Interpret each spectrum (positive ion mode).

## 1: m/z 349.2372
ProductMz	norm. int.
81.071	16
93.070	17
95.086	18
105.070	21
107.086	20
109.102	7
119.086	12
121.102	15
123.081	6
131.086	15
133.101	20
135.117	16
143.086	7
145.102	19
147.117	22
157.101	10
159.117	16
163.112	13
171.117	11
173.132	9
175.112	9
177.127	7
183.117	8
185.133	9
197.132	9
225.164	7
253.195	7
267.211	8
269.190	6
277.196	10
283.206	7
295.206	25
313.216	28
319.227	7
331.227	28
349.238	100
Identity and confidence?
[M+H]+ of C21H32O4; a weak lead is Alfadolone, CC12CC(=O)C3C(CCC4CC(O)CCC43C)C1CCC2C(=O)CO or something close to it. Class: Steroids and steroid derivatives. tR 3.6 min.
Candidates for C21H32O4 [M+H]+, with the chance of each: Alfadolone, CC12CC(=O)C3C(CCC4CC(O)CCC43C)C1CCC2C(=O)CO, p=30%; CC(=O)C1(O)CCC2C3CCC4CC(O)CCC4(C)C3C(=O)CC21C, p=20%; CC(=O)C1CCC2C3CCC4CC(O)C(O)CC4(C)C3C(=O)CC12C, p=7%; something else, p=43%
Assigned peaks: 349.238 = precursor; 331.227 = C21H31O3+; 319.227 = C20H31O3+; 313.216 = C21H29O2+; 295.206 = C21H27O+; 283.206 = C20H27O+; 277.196 = C21H25+; 269.190 = C19H25O+; 267.211 = C20H27+; 253.195 = C19H25+; 185.133 = C14H17+; 183.117 = C14H15+; 177.127 = C12H17O+; 175.112 = C12H15O+; 173.132 = C13H17+; 171.117 = C13H15+; 163.112 = C11H15O+; 159.117 = C12H15+; 157.101 = C12H13+; 147.117 = C11H15+; 145.102 = C11H13+; 143.086 = C11H11+; 135.117 = C10H15+; 133.101 = C10H13+; 131.086 = C10H11+; 123.081 = C8H11O+; 121.102 = C9H13+; 119.086 = C9H11+; 109.102 = C8H13+; 107.086 = C8H11+; 105.070 = C8H9+; 95.086 = C7H11+; 93.070 = C7H9+; 81.071 = C6H9+

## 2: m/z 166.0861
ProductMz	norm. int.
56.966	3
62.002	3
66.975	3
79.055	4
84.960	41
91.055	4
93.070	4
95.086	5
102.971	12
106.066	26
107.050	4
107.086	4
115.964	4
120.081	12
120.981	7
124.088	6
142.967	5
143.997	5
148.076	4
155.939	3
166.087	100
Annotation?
Ion C9H12NO2+, likely [M+H]+ of C9H11NO2; structure open. tR 3.6 min.

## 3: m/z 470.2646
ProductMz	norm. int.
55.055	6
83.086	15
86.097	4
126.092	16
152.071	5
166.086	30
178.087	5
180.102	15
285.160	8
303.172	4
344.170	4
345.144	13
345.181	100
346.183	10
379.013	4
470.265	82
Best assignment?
Ion formula probably C26H36N3O5+. Possibly formed in the source. tR 3.6 min.
Assigned peaks: 470.265 = precursor; 345.181 = C19H25N2O4+; 345.144 = C18H21N2O5+; 303.172 = C17H23N2O3+; 285.160 = C17H21N2O2+; 180.102 = C10H14NO2+; 178.087 = C10H12NO2+; 166.086 = C9H12NO2+; 152.071 = C8H10NO2+; 126.092 = C7H12NO+; 86.097 = C5H12N+; 83.086 = C6H11+; 55.055 = C4H7+

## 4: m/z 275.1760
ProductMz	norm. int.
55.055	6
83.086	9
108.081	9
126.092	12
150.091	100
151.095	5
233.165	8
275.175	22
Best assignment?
Ion C16H23N2O2+, likely [M+H]+ of C16H22N2O2; structure open. tR 3.6 min.
Assigned peaks: 275.175 = precursor; 233.165 = C14H21N2O+; 150.091 = C9H12NO+; 126.092 = C7H12NO+; 108.081 = C7H10N+; 83.086 = C6H11+; 55.055 = C4H7+

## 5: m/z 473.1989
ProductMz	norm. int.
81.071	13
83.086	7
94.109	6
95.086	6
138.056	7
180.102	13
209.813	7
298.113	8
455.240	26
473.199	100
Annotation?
Low-mass fragments fit 95.086 C7H11+, 83.086 C6H11+, 81.071 C6H9+. tR 3.6 min.

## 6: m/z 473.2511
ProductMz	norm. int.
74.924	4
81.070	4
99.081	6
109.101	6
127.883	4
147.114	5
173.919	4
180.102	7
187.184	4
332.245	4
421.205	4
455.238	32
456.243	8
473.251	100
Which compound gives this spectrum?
Ion formula probably C25H38NaO7+. A better scan would help confirm this. tR 3.7 min.

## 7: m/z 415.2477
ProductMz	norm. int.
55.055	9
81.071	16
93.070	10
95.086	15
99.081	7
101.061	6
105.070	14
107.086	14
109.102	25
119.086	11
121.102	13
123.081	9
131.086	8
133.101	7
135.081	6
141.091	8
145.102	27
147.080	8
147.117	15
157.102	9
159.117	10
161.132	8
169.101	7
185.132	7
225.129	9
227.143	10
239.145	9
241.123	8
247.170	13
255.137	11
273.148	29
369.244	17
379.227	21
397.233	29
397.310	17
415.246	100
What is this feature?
Composition C25H35O5+; not identified further. tR 3.7 min.
Assigned peaks: 415.246 = precursor; 379.227 = C25H31O3+; 369.244 = C24H33O3+; 273.148 = C17H21O3+; 247.170 = C16H23O2+; 241.123 = C16H17O2+; 227.143 = C16H19O+; 185.132 = C14H17+; 169.101 = C13H13+; 161.132 = C12H17+; 159.117 = C12H15+; 157.102 = C12H13+; 147.117 = C11H15+; 147.080 = C10H11O+; 145.102 = C11H13+; 141.091 = C8H13O2+; 135.081 = C9H11O+; 133.101 = C10H13+; 131.086 = C10H11+; 123.081 = C8H11O+; 121.102 = C9H13+; 119.086 = C9H11+; 109.102 = C8H13+; 107.086 = C8H11+; 105.070 = C8H9+; 101.061 = C5H9O2+; 99.081 = C6H11O+; 95.086 = C7H11+; 93.070 = C7H9+; 81.071 = C6H9+; 55.055 = C4H7+

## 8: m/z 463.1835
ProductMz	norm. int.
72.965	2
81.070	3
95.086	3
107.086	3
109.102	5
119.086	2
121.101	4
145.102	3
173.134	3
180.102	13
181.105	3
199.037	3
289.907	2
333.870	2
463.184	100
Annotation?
Ion formula probably C24H28N2NaO6+. A better scan would help confirm this. tR 3.7 min.
Assigned peaks: 463.184 = precursor; 199.037 = C10H8NaO3+; 180.102 = C10H14NO2+; 145.102 = C11H13+; 121.101 = C9H13+; 119.086 = C9H11+; 109.102 = C8H13+; 107.086 = C8H11+; 95.086 = C7H11+; 81.070 = C6H9+

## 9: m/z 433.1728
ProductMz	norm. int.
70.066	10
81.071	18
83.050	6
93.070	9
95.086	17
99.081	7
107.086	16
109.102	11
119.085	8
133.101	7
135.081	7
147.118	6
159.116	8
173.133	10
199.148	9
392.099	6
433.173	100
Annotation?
Ion formula probably C23H26N2NaO5+. A better scan would help confirm this. tR 3.7 min.
Assigned peaks: 433.173 = precursor; 199.148 = C15H19+; 173.133 = C13H17+; 159.116 = C12H15+; 147.118 = C11H15+; 135.081 = C9H11O+; 133.101 = C10H13+; 119.085 = C9H11+; 109.102 = C8H13+; 107.086 = C8H11+; 99.081 = C6H11O+; 95.086 = C7H11+; 93.070 = C7H9+; 83.050 = C5H7O+; 81.071 = C6H9+; 70.066 = C4H8N+

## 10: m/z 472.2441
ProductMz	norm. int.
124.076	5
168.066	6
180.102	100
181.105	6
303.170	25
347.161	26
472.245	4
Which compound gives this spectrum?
Ranked ion formulas (unconfirmed): C25H34N3O6+ (91% of fragment height). Top candidate: [M+H]+ of C25H33N3O6. If C25H34N3O6+: main product ions: 347.161 C18H23N2O5+, 303.170 C17H23N2O3+, 180.102 C10H14NO2+, 168.066 C8H10NO3+, 124.076 C7H10NO+. tR 3.7 min.

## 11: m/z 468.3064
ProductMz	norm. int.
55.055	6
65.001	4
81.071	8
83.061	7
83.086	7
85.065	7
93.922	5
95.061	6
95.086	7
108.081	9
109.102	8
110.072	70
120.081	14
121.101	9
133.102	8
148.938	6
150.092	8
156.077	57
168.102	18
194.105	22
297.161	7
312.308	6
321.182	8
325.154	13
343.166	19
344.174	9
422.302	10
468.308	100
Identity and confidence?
Ion C24H42N3O6+, likely [M+H]+ of C24H41N3O6; structure open. tR 3.7 min.
Candidates for C24H41N3O6 [M+H]+, with the chance of each: CCCCCCCCC1OOC(CCCCCCCC(=O)NC(Cc2cnc[nH]2)C(=O)O)O1 (in silico), p=12%; something else, p=88%
Assigned peaks: 468.308 = precursor; 422.302 = C23H40N3O4+; 321.182 = C17H25N2O4+; 194.105 = C10H14N2O2+•; 168.102 = C9H14NO2+; 156.077 = C6H10N3O2+; 150.092 = C9H12NO+; 133.102 = C10H13+; 121.101 = C9H13+; 120.081 = C8H10N+; 110.072 = C5H8N3+; 109.102 = C8H13+; 108.081 = C7H10N+; 95.086 = C7H11+; 95.061 = C5H7N2+; 85.065 = C5H9O+; 83.086 = C6H11+; 83.061 = C4H7N2+; 81.071 = C6H9+; 55.055 = C4H7+

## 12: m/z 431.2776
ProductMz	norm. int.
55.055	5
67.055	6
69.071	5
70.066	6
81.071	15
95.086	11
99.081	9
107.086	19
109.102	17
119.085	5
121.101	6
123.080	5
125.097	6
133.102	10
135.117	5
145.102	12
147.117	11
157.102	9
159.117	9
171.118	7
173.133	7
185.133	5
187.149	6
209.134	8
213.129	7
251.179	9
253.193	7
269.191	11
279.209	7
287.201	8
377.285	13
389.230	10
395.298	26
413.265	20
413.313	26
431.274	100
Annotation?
Low-mass fragments fit 173.133 C13H17+, 171.118 C13H15+, 159.117 C12H15+, 157.102 C12H13+, 147.117 C11H15+, 145.102 C11H13+, 135.117 C10H15+, 133.102 C10H13+, 125.097 C8H13O+, 121.101 C9H13+, 119.085 C9H11+, 109.102 C8H13+, 107.086 C8H11+, 99.081 C6H11O+, 95.086 C7H11+, 81.071 C6H9+, 67.055 C5H7+, 55.055 C4H7+. tR 3.8 min.

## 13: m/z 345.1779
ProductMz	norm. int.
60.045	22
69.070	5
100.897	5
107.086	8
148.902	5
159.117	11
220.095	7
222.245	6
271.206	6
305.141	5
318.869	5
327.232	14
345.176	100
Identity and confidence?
Low-mass fragments fit 159.117 C12H15+, 107.086 C8H11+, 69.070 C5H9+. tR 3.8 min.

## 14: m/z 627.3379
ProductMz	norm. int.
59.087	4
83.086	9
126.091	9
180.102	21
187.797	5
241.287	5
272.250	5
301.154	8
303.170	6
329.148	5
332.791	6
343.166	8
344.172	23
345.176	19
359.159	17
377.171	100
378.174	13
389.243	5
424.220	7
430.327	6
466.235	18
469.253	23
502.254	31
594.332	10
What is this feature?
Ion formula probably C33H47N4O8+. tR 3.8 min.
Assigned peaks: 502.254 = C26H36N3O7+; 469.253 = C23H37N2O8+; 466.235 = C26H32N3O5+; 389.243 = C22H33N2O4+; 377.171 = C19H25N2O6+; 359.159 = C19H23N2O5+; 345.176 = C14H25N4O6+; 344.172 = C16H26NO7+; 343.166 = C19H23N2O4+; 303.170 = C17H23N2O3+; 301.154 = C17H21N2O3+; 180.102 = C10H14NO2+; 126.091 = C7H12NO+; 83.086 = C6H11+

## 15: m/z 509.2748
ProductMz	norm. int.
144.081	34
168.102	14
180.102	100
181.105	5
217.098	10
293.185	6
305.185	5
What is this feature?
Low-mass fragments fit 144.081 C10H10N+. Ranked ion formulas (unconfirmed): C28H37N4O5+ (94% of fragment height). tR 3.9 min.

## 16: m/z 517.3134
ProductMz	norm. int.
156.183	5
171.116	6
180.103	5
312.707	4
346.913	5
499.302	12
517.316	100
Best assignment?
Ion formula probably C28H46NaO7+. tR 3.9 min.

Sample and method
Organism or sample type: Rattus norvegicus
MS platform: Q Exactive
Sample metadata: strain: Sprague Dawley; treatment: control diet; method: C18 reverse phase, positive mode, Q Exactive; latitude and longitude as deposited: 42.06 N, 87.67 W; material: feces; sleep: ad libitum; time: time point 3; extract: methanol-water methanol-water (1:1)
Title: ONR Primary - Stool and Plasma
Keywords: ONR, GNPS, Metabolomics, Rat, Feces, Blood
